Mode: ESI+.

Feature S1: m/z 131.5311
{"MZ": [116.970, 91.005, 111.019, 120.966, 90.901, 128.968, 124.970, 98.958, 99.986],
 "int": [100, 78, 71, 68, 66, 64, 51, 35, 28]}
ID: Likely inorganic or metal-containing ion. This scan alone may not settle the call. Retention time: 594 s.

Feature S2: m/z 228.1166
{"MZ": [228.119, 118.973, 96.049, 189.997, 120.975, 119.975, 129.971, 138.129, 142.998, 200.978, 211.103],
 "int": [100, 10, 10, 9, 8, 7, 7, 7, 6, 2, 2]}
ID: Fragments with one fitting formula: 138.129 C9H16N+. Retention time: 592 s.

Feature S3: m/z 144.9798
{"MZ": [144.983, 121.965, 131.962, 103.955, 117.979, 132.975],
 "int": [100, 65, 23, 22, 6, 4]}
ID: Likely inorganic or metal-containing ion. Retention time: 594 s.

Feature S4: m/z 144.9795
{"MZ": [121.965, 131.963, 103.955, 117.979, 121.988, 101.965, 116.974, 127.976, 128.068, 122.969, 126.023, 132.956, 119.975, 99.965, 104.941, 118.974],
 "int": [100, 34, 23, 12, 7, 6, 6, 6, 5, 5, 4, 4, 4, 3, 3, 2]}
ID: Likely inorganic or metal-containing ion. Retention time: 592 s.

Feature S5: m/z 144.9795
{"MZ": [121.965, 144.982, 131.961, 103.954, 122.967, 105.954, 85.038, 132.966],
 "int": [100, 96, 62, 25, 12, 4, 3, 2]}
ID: Likely inorganic or metal-containing ion. Retention time: 596 s.

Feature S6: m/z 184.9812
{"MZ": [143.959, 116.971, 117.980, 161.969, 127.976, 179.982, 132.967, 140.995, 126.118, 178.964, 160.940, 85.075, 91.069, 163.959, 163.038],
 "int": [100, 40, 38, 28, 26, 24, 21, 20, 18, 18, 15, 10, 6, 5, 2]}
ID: Likely inorganic or metal-containing ion. Retention time: 596 s.

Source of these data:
MS platform: maXis
Preparation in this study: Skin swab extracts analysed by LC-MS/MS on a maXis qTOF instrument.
Run details: run type: pooled QC
Study: skin swabs
Repository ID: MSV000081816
